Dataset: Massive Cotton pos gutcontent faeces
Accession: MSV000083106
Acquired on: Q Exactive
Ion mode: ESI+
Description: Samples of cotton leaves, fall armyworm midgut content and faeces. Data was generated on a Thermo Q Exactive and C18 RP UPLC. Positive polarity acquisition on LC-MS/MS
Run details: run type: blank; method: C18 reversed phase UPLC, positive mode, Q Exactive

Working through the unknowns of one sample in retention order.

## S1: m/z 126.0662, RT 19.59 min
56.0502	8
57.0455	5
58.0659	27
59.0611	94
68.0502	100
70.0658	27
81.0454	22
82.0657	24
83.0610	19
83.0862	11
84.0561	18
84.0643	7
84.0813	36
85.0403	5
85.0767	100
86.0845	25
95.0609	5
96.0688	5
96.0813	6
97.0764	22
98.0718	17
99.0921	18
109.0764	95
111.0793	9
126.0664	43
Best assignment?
Ion C5H8N3O+, likely [M+H]+ of C5H7N3O; structure open.

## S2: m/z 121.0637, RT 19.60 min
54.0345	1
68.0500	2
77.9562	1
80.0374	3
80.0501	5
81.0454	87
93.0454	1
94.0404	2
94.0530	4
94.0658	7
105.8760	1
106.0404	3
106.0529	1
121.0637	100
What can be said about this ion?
Low-mass fragments fit 81.0454 C4H5N2+, 80.0501 C5H6N+. No formula scored well. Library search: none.

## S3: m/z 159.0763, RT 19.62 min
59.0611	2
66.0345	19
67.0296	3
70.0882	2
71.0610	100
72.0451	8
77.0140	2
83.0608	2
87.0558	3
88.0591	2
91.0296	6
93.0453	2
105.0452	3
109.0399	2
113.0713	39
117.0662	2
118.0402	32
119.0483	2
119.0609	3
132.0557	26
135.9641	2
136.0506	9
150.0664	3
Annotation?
Neutral losses: CH2O2 to 113.0713. Low-mass fragments fit 113.0713 C5H9N2O+, 72.0451 C3H6NO+, 71.0610 C3H7N2+, 66.0345 C4H4N+. No formula scored well. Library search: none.

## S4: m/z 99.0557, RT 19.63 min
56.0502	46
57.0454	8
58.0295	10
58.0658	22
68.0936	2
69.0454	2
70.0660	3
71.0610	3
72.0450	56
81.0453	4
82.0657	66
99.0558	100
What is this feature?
Ion C4H7N2O+, likely [M+H]+ of C4H6N2O; structure open. Confidence 0.87.
Annotated peaks: 56.0502 C3H6N+ (HNCO lost) | 57.0454 C2H5N2+ (C2H2O lost) | 58.0295 C2H4NO+ (C2H3N lost) | 71.0610 C3H7N2+ (CO lost) | 72.0450 C3H6NO+ (HCN lost) | 81.0453 C4H5N2+ (H2O lost) | 99.0558 precursor

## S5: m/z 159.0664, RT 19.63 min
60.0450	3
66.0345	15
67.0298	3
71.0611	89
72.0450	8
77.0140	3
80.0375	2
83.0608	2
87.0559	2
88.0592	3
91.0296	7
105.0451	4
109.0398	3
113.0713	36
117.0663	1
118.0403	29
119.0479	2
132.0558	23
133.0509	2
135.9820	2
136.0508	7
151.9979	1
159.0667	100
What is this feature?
Composition C8H7N4+; not identified further.

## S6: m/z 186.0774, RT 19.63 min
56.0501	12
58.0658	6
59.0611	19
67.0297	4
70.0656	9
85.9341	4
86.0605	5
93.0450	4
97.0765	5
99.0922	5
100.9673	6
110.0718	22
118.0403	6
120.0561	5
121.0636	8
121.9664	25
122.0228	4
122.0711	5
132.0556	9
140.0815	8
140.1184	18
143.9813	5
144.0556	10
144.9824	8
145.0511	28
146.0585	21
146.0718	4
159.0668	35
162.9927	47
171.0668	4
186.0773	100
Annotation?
Tentative composition C9H8N5+. This spectrum alone may not be enough to confirm it.

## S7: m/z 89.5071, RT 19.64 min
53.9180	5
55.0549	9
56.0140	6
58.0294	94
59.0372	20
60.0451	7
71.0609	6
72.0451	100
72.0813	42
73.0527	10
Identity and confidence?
No formula scored well. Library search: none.

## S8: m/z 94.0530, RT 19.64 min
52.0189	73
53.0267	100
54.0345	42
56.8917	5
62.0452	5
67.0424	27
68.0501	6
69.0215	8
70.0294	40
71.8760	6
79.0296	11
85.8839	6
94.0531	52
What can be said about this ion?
Neutral losses: HCN to 67.0424. Low-mass fragments fit 79.0296 C4H3N2+, 54.0345 C3H4N+, 52.0189 C3H2N+. No formula scored well. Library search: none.

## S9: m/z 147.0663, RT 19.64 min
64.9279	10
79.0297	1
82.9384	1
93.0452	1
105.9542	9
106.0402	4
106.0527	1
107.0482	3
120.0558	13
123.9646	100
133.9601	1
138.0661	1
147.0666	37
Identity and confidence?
Composition C7H7N4+; not identified further. This scan alone may not settle the call. Some main peaks are unassigned, so the spectrum may be mixed.

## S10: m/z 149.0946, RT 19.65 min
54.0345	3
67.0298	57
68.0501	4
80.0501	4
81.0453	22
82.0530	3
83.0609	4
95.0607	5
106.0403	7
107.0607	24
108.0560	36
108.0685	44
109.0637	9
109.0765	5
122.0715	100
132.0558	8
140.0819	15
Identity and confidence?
Low-mass fragments fit 122.0715 C6H8N3+, 108.0560 C5H6N3+, 107.0607 C6H7N2+, 106.0403 C5H4N3+, 81.0453 C4H5N2+. No formula scored well. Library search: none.

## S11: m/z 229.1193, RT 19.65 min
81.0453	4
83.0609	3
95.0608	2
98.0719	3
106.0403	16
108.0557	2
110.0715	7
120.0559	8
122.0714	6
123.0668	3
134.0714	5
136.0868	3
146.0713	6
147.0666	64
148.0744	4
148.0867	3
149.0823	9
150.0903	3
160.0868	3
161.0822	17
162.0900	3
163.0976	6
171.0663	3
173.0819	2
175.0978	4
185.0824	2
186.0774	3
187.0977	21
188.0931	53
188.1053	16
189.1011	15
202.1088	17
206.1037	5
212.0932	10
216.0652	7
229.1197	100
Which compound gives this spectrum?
Tentative composition C11H13N6+. Confidence 0.57.
Annotated peaks: 81.0453 C4H5N2+ | 83.0609 C4H7N2+ | 98.0719 C4H8N3+ | 106.0403 C5H4N3+ | 110.0715 C5H8N3+ | 120.0559 C6H6N3+ | 122.0714 C6H8N3+ | 123.0668 C5H7N4+ | 134.0714 C7H8N3+ (C4H5N3 lost) | 136.0868 C7H10N3+ (C4H3N3 lost) | 146.0713 C8H8N3+ (C3H5N3 lost) | 147.0666 C7H7N4+ (C4H6N2 lost) | 148.0867 C8H10N3+ (C3H3N3 lost) | 149.0823 C7H9N4+ (C4H4N2 lost) | 160.0868 C9H10N3+ (C2H3N3 lost) | 161.0822 C8H9N4+ (C3H4N2 lost) | 163.0976 C8H11N4+ (C3H2N2 lost) | 171.0663 C9H7N4+ (C2H6N2 lost) | 175.0978 C9H11N4+ (C2H2N2 lost) | 186.0774 C9H8N5+ (C2H5N lost) | 187.0977 C10H11N4+ (CH2N2 lost) | 188.0931 C9H10N5+ (C2H3N lost) | 189.1011 C9H11N5+• | 202.1088 C10H12N5+ (HCN lost) | 212.0932 C11H10N5+ (NH3 lost) | 229.1197 precursor

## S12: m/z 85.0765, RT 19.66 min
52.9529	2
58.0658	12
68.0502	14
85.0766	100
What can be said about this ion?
Tentative composition C4H9N2+. Confidence 0.87.
Annotated peaks: 58.0658 C3H8N+ (HCN lost) | 68.0502 C4H6N+ (NH3 lost) | 85.0766 precursor

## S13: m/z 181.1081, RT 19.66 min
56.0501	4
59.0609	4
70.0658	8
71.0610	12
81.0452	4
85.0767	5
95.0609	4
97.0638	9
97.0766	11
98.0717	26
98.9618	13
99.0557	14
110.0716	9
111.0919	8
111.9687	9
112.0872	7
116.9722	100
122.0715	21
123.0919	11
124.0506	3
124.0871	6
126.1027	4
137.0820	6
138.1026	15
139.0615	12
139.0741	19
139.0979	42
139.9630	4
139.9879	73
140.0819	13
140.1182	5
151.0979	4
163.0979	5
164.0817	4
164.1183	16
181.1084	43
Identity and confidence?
Composition C8H13N4O+; not identified further. This ion alone may not settle the call.

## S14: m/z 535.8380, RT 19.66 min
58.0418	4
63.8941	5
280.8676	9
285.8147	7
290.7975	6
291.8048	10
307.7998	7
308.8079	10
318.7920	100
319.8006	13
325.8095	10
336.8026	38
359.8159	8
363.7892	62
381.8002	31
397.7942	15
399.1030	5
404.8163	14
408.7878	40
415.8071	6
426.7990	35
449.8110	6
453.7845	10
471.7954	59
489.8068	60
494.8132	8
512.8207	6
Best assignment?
Likely inorganic or metal-containing ion. Confidence 0.80.

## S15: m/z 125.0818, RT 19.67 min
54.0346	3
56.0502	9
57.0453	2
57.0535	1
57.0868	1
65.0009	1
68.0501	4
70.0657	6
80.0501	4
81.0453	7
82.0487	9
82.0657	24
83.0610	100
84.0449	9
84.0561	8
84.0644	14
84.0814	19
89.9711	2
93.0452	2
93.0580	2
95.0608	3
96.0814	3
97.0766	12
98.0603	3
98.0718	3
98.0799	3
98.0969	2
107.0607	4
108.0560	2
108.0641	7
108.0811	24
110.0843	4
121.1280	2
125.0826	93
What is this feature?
Low-mass fragments fit 97.0766 C5H9N2+, 84.0561 C3H6N3+, 83.0610 C4H7N2+, 82.0657 C5H8N+, 81.0453 C4H5N2+, 70.0657 C4H8N+, 56.0502 C3H6N+. Tentative formulas, best first: C5H9N4+ 0.39. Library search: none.

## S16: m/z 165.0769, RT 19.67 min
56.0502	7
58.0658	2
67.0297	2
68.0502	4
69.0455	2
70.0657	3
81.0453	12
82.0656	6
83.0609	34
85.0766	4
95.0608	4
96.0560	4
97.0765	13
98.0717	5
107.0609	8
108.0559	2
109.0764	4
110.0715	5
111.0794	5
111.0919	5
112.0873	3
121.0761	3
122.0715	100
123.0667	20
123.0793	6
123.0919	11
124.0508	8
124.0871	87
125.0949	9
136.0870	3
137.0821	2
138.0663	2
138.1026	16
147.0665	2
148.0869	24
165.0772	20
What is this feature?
Ion C7H9N4O+, likely [M+H]+ of C7H8N4O; structure open. Confidence 0.87.
Annotated peaks: 56.0502 C3H6N+ | 68.0502 C4H6N+ (C3H3N3O lost) | 81.0453 C4H5N2+ (C3H4N2O lost) | 82.0656 C5H8N+ (C2HN3O lost) | 83.0609 C4H7N2+ (C3H2N2O lost) | 95.0608 C5H7N2+ (C2H2N2O lost) | 96.0560 C4H6N3+ (C3H3NO lost) | 97.0765 C5H9N2+ (C2N2O lost) | 98.0717 C4H8N3+ (C3HNO lost) | 107.0609 C6H7N2+ (CH2N2O lost) | 109.0764 C6H9N2+ (CN2O lost) | 110.0715 C5H8N3+ (C2HNO lost) | 122.0715 C6H8N3+ (HNCO lost) | 123.0667 C5H7N4+ (C2H2O lost) | 124.0508 C5H6N3O+ (C2H3N lost) | 165.0772 precursor
